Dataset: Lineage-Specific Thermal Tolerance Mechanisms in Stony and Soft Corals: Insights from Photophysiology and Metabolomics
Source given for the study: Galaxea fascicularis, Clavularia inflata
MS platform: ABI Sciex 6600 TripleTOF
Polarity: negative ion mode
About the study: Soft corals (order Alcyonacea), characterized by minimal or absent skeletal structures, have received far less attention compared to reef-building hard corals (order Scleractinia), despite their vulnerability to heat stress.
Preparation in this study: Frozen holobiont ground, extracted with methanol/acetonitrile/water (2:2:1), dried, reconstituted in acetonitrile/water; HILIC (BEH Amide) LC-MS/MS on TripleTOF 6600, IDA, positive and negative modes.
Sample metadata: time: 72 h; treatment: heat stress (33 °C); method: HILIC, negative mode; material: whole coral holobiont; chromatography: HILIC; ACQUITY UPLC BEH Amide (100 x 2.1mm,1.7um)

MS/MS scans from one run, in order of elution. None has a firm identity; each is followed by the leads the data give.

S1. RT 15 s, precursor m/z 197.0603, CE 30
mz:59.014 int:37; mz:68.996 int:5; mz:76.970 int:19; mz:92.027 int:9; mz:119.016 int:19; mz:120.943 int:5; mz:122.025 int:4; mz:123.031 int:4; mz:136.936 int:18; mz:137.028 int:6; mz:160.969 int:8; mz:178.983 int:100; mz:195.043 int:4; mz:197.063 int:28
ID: C13H9O2-; most likely C13H10O2 as [M-H]-. No structure assigned. Much of the strong signal is not assigned to this ion. The spectrum may be mixed.

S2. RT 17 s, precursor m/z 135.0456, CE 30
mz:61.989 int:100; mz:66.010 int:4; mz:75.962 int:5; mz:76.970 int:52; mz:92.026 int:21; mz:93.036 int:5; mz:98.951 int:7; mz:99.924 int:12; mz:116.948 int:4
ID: Tentative composition C8H7O2-. Much of the strong signal is not assigned to this ion. The spectrum may be mixed.

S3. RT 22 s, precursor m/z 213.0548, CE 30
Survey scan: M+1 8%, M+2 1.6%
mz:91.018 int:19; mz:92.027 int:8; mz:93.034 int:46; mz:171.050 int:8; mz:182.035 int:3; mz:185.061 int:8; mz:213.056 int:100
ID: Tentatively 4,4'-Dihydroxybenzophenone, O=C(c1ccc(O)cc1)c1ccc(O)cc1 or a related isomer (C13H10O3, [M-H]-). Class: Benzene and substituted derivatives. Estimated probability 0.58.
Peaks: 93.034 = C6H5O-; 185.061 = C12H9O2- (loss of CO); 213.056 = C13H9O3- precursor
Possible structures for C13H10O3 [M-H]- (probability): 4,4'-Dihydroxybenzophenone, O=C(c1ccc(O)cc1)c1ccc(O)cc1: 37%; (3-hydroxyphenyl)-(4-hydroxyphenyl)methanone, O=C(c1ccc(O)cc1)c1cccc(O)c1: 25%; not listed: 38%

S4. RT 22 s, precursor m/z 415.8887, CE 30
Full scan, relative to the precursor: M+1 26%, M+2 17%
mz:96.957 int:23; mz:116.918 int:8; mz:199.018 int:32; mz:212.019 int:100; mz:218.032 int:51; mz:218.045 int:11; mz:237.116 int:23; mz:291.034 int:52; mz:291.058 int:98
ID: Likely inorganic or metal-containing ion. A better scan would help confirm this. Estimated probability 0.78.

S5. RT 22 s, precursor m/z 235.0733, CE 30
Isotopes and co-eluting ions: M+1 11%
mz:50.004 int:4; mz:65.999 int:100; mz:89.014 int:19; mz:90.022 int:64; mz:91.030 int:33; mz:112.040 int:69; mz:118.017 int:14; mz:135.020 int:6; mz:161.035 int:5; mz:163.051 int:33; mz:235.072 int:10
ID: Likely diethyl (E)-2,4-dicyanopent-2-enedioate, CCOC(=O)C(C#N)=CC(C#N)C(=O)OCC (C11H12N2O4, [M-H]-). Class: Carboxylic acids and derivatives. Estimated probability 0.73.
Peaks: 50.004 = C3N-; 65.999 = C3NO-; 91.030 = C5H3N2-; 112.040 = C5H6NO2- from *C(C#N)C(=O)OCC; 161.035 = C8H5N2O2- (loss of C3H6O2); 163.051 = C8H7N2O2- (loss of C3H4O2); 235.072 = C11H11N2O4- precursor
Possible structures for C11H12N2O4 [M-H]- (probability): diethyl (E)-2,4-dicyanopent-2-enedioate, CCOC(=O)C(C#N)=CC(C#N)C(=O)OCC: 73%; not listed: 27%

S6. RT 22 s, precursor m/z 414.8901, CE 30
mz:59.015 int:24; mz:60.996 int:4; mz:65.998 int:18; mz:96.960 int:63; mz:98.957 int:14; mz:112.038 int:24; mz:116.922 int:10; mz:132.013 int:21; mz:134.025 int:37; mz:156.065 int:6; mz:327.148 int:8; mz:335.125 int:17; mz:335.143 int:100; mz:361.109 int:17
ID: Likely inorganic or metal-containing ion. A better scan would help confirm this. Estimated probability 0.78.

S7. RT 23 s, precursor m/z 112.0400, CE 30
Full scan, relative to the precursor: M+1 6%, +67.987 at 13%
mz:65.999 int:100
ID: Likely Ethyl cyanoacetate, CCOC(=O)CC#N (C5H7NO2, [M-H]-). A better scan would help confirm this. Estimated probability 0.76.
Peaks: 65.999 = C3NO- (loss of C2H6O)
Possible structures for C5H7NO2 [M-H]- (probability): Ethyl cyanoacetate, CCOC(=O)CC#N: 76%; not listed: 24%

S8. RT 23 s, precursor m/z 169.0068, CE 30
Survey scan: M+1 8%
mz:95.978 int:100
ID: Tentative composition C6H5N2O2S-. Estimated probability 0.83.

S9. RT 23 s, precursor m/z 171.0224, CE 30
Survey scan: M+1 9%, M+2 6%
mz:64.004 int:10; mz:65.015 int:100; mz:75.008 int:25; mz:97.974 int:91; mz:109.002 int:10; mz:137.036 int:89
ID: Tentative composition C6H7N2O2S-. Estimated probability 0.66.
Peaks: 65.015 = C3HN2-; 137.036 = C6H5N2O2- (loss of H2S)
Possible structures for C6H8N2O2S [M-H]- (probability): Ethyl 2-aminothiazole-4-carboxylate, CCOC(=O)c1csc(N)n1: 49%; not listed: 51%

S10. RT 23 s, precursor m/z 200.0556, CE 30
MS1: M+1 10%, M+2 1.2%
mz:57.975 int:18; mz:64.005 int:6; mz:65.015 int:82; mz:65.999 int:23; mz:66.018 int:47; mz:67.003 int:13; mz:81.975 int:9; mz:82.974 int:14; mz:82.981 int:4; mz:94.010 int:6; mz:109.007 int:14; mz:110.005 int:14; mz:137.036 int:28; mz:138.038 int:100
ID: The ion is C8H10NO5-. Another ion of the same compound would help confirm this. Much of the strong signal is not assigned to this ion.

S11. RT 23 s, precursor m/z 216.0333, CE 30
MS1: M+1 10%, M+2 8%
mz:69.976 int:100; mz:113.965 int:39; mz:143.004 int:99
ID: Tentative composition C8H10NO4S-. Estimated probability 0.68.
Peaks: 69.976 = C2NS-; 113.965 = C3NO2S-

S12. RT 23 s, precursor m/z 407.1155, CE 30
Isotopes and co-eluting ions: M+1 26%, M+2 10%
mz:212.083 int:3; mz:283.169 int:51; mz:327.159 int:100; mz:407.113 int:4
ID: C20H23O7S-; most likely C20H24O7S as [M-H]-. No structure assigned. Estimated probability 0.89.
Peaks: 283.169 = C19H23O2-; 327.159 = C20H23O4- (loss of SO3); 407.113 = C20H23O7S- precursor

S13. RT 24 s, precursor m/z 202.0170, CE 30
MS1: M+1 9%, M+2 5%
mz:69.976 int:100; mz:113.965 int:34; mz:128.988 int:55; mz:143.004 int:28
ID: C7H8NO4S-; most likely C7H9NO4S as [M-H]-. No structure assigned. Estimated probability 0.86.
Peaks: 69.976 = C2NS-; 113.965 = C3NO2S- (loss of C4H8O2)

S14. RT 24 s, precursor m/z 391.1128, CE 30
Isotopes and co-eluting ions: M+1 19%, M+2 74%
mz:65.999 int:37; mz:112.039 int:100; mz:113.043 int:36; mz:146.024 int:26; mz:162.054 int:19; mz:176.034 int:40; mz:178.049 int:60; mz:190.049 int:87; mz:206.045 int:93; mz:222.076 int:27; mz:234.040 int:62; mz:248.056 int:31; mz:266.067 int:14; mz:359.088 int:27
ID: C18H19N2O8-; most likely C18H20N2O8 as [M-H]-. No structure assigned. Estimated probability 0.79.
Peaks: 65.999 = C3NO-; 112.039 = C5H6NO2-; 176.034 = C9H6NO3-; 178.049 = C9H8NO3-; 190.049 = C10H8NO3-; 206.045 = C10H8NO4-; 222.076 = C11H12NO4-; 234.040 = C11H8NO5-; 248.056 = C12H10NO5-; 266.067 = C12H12NO6-; 359.088 = C17H15N2O7- (loss of CH4O)

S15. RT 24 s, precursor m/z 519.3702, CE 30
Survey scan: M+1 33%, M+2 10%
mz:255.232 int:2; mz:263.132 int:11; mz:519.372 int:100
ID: The ion is C31H51O6-. A better scan would help confirm this. Estimated probability 0.95.
Peaks: 255.232 = C16H31O2-; 263.132 = C15H19O4-; 519.372 = C31H51O6- precursor

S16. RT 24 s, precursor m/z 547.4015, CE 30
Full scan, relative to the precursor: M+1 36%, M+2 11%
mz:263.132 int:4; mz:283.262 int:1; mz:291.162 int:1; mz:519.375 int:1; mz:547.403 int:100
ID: Tentative composition C33H55O6-. Estimated probability 0.85.
Peaks: 263.132 = C15H19O4-; 283.262 = C18H35O2-; 291.162 = C17H23O4-; 519.375 = C31H51O6- (loss of C2H4); 547.403 = C33H55O6- precursor

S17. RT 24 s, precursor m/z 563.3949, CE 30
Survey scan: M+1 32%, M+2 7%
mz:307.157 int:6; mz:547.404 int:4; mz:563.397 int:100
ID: Tentative composition C33H55O7-. Another ion of the same compound would help confirm this. Estimated probability 0.76.
Peaks: 307.157 = C17H23O5-; 563.397 = C33H55O7- precursor

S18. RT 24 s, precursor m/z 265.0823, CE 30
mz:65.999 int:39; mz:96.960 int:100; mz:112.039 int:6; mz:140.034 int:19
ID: Tentative composition C12H13N2O5-. Another ion of the same compound would help confirm this. The spectrum may be mixed.

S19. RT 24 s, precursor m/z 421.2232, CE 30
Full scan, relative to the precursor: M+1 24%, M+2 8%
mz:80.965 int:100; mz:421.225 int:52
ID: Tentative composition C20H37O7S-. Class: Fatty Acyls. Estimated probability 0.52.
Peaks: 80.965 = HO3S-; 421.225 = C20H37O7S- precursor
Possible structures for C20H38O7S [M-H]- (probability): Docusate, CCCCC(CC)COC(=O)CC(C(=O)OCC(CC)CCCC)S(=O)(=O)O: 21%; 1,4-dioctoxy-1,4-dioxobutane-2-sulfonic acid, CCCCCCCCOC(=O)CC(C(=O)OCCCCCCCC)S(=O)(=O)O: 6%; not listed: 73%

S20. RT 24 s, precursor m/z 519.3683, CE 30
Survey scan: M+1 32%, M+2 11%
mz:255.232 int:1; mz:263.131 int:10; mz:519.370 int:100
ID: The ion is C31H51O6-. A better scan would help confirm this. Estimated probability 0.95.
Peaks: 255.232 = C16H31O2-; 263.131 = C15H19O4-; 519.370 = C31H51O6- precursor

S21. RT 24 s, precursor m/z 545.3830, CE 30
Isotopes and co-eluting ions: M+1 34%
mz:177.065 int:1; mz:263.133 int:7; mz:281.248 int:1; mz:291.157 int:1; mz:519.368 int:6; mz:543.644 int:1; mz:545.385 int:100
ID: Tentative composition C33H53O6-. A better scan would help confirm this.

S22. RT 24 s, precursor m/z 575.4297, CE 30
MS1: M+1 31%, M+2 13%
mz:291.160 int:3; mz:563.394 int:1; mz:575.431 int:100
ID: Tentative composition C35H59O6-. Another ion of the same compound would help confirm this. Estimated probability 0.76.
Peaks: 291.160 = C17H23O4-; 575.431 = C35H59O6- precursor

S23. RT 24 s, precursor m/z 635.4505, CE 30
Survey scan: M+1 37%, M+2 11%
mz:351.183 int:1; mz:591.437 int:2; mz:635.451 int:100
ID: Tentative composition C37H63O8-. Another ion of the same compound would help confirm this.

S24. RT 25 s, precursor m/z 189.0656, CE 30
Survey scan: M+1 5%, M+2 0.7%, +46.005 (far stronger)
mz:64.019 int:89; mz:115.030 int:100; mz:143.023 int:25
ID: Tentative composition C10H9N2O2-. Estimated probability 0.78.
Peaks: 64.019 = C4H2N-

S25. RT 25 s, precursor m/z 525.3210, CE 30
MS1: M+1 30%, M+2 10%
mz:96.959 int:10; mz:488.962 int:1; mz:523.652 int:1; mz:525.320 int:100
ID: Tentative composition C29H49O6S-. Another ion of the same compound would help confirm this. Estimated probability 0.63.
Peaks: 96.959 = HO4S-; 525.320 = C29H49O6S- precursor

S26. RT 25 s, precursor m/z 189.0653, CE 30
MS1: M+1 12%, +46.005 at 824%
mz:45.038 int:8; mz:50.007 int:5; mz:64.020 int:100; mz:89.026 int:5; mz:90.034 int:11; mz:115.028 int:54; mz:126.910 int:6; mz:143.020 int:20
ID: Tentative composition C10H9N2O2-. Estimated probability 0.78.
Peaks: 64.020 = C4H2N-; 90.034 = C6H4N- (loss of C4H5NO2)

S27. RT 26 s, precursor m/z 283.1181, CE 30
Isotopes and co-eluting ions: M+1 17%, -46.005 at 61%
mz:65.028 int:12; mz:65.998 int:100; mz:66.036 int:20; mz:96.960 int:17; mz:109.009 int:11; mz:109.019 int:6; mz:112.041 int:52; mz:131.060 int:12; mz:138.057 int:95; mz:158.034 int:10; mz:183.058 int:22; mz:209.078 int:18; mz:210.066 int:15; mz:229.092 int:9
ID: Tentative composition C15H15N4O2-. Estimated probability 0.68.
Peaks: 65.998 = C3NO-; 66.036 = C4H4N-; 112.041 = C5H6NO2-; 131.060 = C8H7N2-; 138.057 = C7H8NO2-; 183.058 = C11H7N2O-; 210.066 = C12H8N3O- (loss of C3H7NO)

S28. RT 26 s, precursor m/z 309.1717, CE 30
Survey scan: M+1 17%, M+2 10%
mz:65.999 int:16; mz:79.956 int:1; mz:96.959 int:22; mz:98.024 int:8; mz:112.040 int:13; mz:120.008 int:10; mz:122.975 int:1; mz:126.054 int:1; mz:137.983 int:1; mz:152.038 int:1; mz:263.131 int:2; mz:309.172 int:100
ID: Likely C12-ae1s (tentative), CCCCCCCCCCCCOCCOS(=O)(=O)O or a close isomer (C14H30O5S, [M-H]-).

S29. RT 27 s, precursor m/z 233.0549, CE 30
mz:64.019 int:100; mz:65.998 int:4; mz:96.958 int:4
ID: Tentative composition C11H9N2O4-. Another ion of the same compound would help confirm this. Estimated probability 0.64.
Peaks: 64.019 = C4H2N-; 65.998 = C3NO-
